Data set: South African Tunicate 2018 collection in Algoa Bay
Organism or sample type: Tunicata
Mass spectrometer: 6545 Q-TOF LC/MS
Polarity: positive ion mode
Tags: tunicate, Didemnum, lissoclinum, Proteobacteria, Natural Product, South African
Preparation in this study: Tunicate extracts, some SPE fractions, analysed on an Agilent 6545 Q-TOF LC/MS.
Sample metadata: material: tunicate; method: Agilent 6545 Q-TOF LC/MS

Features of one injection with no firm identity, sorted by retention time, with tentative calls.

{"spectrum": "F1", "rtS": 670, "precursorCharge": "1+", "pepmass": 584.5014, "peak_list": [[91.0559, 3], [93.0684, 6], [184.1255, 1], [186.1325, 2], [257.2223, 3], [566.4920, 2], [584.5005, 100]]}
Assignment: A weak lead: Cer 36:3;O2, C36H67NO3, [M+Na]+.
Annotated peaks: 584.5005 C36H67NNaO3+ precursor; 566.4920 C36H65NNaO2+; 184.1255 C14H16+•

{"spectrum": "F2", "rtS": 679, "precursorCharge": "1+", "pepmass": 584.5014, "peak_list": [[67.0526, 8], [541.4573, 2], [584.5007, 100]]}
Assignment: A weak lead: Cer 36:3;O2, C36H67NO3, [M+Na]+. Another ion of the same compound would help confirm this.
Annotated peaks: 584.5007 C36H67NNaO3+ precursor; 541.4573 C34H62NaO3+

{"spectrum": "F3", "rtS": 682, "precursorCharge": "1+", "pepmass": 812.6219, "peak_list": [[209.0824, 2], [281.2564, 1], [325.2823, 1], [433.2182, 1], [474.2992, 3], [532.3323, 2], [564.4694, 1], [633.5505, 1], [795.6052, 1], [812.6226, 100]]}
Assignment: Best ion formula, uncertain: C44H87NNaO10+. A better scan would help confirm this.

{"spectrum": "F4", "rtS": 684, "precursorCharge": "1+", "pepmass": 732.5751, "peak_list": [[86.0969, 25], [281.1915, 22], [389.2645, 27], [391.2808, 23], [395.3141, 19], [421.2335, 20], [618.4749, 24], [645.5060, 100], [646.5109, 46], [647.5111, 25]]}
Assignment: Best ion formula, uncertain: C42H79NNaO7+. Another ion of the same compound would help confirm this.
Annotated peaks: 391.2808 C22H40NaO4+; 389.2645 C22H38NaO4+; 86.0969 C5H12N+

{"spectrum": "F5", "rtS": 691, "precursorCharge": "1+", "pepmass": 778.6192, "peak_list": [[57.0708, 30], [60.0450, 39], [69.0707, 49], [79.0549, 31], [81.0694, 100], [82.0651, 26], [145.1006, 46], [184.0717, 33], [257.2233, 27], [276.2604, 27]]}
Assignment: Low-mass fragments fit 145.1006 C11H13+, 82.0651 C5H8N+, 81.0694 C6H9+, 79.0549 C6H7+, 69.0707 C5H9+, 60.0450 C2H6NO+. No formula scored well. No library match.

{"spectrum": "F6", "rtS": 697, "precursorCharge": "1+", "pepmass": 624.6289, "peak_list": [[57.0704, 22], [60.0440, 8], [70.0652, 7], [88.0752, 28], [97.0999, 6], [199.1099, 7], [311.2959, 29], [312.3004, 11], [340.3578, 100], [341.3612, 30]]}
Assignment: [M+H]+ of C40H81NO3; a weak lead is 2-[2-hydroxyethyl(octadecyl)amino]ethyl octadecanoate, CCCCCCCCCCCCCCCCCCN(CCO)CCOC(=O)CCCCCCCCCCCCCCCCC or something close to it.
Annotated peaks: 340.3578 C22H46NO+; 311.2959 C20H39O2+; 88.0752 C4H10NO+; 70.0652 C4H8N+; 60.0440 C2H6NO+; 57.0704 C4H9+
Structure candidates for C40H81NO3 [M+H]+, most likely first: 2-[2-hydroxyethyl(octadecyl)amino]ethyl octadecanoate, CCCCCCCCCCCCCCCCCCN(CCO)CCOC(=O)CCCCCCCCCCCCCCCCC, p=0.68; not listed, p=0.32

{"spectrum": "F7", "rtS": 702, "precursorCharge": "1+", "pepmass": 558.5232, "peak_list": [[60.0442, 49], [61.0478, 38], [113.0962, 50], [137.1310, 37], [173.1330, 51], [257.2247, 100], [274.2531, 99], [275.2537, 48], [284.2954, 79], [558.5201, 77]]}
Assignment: Low-mass fragments fit 173.1330 C13H17+, 113.0962 C7H13O+, 60.0442 C2H6NO+. No formula scored well. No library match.

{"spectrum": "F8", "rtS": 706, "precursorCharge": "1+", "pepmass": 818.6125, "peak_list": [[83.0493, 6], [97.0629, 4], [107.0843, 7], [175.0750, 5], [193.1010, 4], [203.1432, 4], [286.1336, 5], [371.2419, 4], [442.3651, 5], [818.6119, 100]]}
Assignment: Low-mass fragments fit 83.0493 C5H7O+. No formula scored well. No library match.

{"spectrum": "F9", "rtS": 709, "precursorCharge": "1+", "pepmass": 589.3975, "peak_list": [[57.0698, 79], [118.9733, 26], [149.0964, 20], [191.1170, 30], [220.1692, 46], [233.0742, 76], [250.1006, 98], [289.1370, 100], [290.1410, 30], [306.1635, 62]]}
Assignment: Likely formula C33H56N4OS2 ([M+H]+, ion C33H57N4OS2+).
Annotated peaks: 306.1635 C16H24N3OS+; 289.1370 C16H21N2OS+; 250.1006 C12H16N3OS+; 233.0742 C12H13N2OS+; 220.1692 C14H22NO+; 191.1170 C11H15N2O+; 149.0964 C10H13O+; 118.9733 C2H3N2S2+; 57.0698 C4H9+
Structure candidates for C33H56N4OS2 [M+H]+, most likely first: CCCCCCCCSc1nc(Nc2cc(C(C)(C)C)c(O)c(C(C)(C)C)c2)nc(SCCCCCCCC)n1, p=0.48; not listed, p=0.52

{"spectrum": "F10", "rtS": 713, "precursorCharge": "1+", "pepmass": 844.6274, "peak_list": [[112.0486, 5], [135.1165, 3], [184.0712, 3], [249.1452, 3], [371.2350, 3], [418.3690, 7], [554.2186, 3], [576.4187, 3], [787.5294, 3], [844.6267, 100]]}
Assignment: Low-mass fragments fit 135.1165 C10H15+. No formula scored well. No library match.

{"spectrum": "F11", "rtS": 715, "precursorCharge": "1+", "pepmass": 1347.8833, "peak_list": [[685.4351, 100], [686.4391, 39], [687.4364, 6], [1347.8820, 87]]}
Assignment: Composition C84H126NaO8P2+; not identified further. Another ion of the same compound would help confirm this. Much of the strong signal is not assigned to this ion.

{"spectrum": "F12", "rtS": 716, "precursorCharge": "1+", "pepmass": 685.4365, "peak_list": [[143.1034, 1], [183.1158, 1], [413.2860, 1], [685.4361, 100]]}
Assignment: Best ion formula, uncertain: C42H63NaO4P+. Another ion of the same compound would help confirm this.

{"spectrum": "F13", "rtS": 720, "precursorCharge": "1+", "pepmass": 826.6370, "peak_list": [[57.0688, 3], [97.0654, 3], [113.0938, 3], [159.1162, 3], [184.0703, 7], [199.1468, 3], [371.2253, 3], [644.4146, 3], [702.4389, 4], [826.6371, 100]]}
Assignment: Low-mass fragments fit 159.1162 C12H15+, 97.0654 C6H9O+. No formula scored well. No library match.

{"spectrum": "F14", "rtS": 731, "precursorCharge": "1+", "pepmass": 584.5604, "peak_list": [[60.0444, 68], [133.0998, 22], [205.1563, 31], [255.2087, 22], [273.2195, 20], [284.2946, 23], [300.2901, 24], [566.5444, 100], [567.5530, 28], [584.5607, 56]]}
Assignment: Composition C36H74NO4+; not identified further.

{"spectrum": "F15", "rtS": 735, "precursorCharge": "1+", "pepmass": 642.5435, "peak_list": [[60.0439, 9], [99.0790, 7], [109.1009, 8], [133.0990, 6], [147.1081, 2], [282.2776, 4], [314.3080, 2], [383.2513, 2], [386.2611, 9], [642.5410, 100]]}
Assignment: Low-mass fragments fit 109.1009 C8H13+, 60.0439 C2H6NO+. No formula scored well. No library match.

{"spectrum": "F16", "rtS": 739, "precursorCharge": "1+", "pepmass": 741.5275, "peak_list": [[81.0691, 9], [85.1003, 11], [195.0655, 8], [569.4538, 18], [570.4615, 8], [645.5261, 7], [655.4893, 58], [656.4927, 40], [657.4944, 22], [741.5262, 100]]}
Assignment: Low-mass fragments fit 85.1003 C6H13+, 81.0691 C6H9+. No formula scored well. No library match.

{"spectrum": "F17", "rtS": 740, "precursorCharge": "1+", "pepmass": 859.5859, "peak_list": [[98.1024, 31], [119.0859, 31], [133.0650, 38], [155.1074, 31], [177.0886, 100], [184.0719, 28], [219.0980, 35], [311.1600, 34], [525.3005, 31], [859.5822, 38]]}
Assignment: Low-mass fragments fit 155.1074 C9H15O2+, 119.0859 C9H11+. No formula scored well. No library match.

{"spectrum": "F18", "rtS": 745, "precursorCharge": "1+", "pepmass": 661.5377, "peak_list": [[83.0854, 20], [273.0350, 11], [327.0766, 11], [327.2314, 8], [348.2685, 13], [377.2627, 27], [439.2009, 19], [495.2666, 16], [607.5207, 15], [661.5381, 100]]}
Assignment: Best ion formula, uncertain: C39H74NaO6+. A better scan would help confirm this.

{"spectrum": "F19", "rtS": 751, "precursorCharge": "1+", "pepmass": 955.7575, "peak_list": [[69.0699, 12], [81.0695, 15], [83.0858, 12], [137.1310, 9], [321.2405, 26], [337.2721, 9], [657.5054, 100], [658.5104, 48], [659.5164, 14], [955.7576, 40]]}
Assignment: Best ion formula, uncertain: C57H104NaO9+.
Annotated peaks: 955.7576 C57H104NaO9+ precursor; 83.0858 C6H11+; 81.0695 C6H9+; 69.0699 C5H9+

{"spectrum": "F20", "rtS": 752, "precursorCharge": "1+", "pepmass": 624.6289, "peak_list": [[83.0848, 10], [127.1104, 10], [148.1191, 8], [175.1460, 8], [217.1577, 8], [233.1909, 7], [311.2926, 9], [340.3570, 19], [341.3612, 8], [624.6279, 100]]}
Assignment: Best ion formula, uncertain: C40H82NO3+.

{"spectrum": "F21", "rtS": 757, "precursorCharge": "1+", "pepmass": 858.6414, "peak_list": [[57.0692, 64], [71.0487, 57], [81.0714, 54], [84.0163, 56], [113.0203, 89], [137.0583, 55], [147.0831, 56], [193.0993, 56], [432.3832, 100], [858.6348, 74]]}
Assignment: Low-mass fragments fit 57.0692 C4H9+. No formula scored well. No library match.

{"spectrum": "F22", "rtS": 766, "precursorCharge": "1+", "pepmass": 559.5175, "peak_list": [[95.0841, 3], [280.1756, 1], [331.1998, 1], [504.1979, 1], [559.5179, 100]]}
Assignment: Composition C34H68N2NaO2+; not identified further. Another ion of the same compound would help confirm this.

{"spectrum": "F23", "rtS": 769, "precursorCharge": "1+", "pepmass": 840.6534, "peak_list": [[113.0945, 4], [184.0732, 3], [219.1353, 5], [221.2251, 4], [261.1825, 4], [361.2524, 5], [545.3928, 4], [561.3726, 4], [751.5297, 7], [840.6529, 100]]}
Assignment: No formula scored well. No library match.

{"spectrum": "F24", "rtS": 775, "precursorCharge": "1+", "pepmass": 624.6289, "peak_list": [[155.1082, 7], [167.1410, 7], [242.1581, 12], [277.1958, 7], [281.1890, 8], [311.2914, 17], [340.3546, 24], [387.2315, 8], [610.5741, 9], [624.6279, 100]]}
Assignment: Best ion formula, uncertain: C40H82NO3+.

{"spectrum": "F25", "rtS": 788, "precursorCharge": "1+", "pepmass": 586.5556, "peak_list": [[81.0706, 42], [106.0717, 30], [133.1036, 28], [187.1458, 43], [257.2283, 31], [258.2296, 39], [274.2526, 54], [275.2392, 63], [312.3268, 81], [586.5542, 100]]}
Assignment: Best ion formula, uncertain: C39H72NO2+.

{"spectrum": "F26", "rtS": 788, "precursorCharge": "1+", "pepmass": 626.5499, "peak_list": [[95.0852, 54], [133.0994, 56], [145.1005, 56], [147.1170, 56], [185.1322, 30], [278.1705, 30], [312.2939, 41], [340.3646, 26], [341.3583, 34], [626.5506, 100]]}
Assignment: Best ion formula, uncertain: C41H72NO3+.

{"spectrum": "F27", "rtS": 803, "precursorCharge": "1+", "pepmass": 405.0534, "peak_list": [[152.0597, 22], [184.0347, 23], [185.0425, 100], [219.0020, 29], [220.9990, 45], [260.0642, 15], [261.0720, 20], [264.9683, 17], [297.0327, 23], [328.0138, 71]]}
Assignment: Likely formula C24H18ClS2 ([M]+, ion C24H18ClS2+).
Annotated peaks: 328.0138 C18H13ClS2+•; 261.0720 C18H13S+; 260.0642 C18H12S+•; 219.0020 C12H8ClS+; 185.0425 C12H9S+; 184.0347 C12H8S+•
Structure candidates for C24H18ClS2 [M]+, most likely first: (4-chlorophenyl)-phenyl-(4-phenylsulfanylphenyl)sulfanium, Clc1ccc([S+](c2ccccc2)c2ccc(Sc3ccccc3)cc2)cc1, p=0.07; Clc1cc([S+](c2ccccc2)c2ccccc2)ccc1Sc1ccccc1 (in silico), p=0.03; not listed, p=0.90

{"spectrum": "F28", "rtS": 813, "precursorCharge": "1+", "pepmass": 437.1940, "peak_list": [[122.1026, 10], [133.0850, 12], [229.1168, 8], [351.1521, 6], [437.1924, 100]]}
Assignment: Best ion formula, uncertain: C24H30NaO6+. A better scan would help confirm this.

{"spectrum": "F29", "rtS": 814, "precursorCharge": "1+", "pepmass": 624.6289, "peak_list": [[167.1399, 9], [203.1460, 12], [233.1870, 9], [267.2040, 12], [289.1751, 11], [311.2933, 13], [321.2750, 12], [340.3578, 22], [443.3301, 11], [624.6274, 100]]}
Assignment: Best ion formula, uncertain: C40H82NO3+.

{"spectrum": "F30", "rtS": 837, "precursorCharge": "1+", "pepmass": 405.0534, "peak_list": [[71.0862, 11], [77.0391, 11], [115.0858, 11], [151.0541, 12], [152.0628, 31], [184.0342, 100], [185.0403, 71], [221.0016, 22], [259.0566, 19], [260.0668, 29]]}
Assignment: Best ion formula, uncertain: C24H18ClS2+.
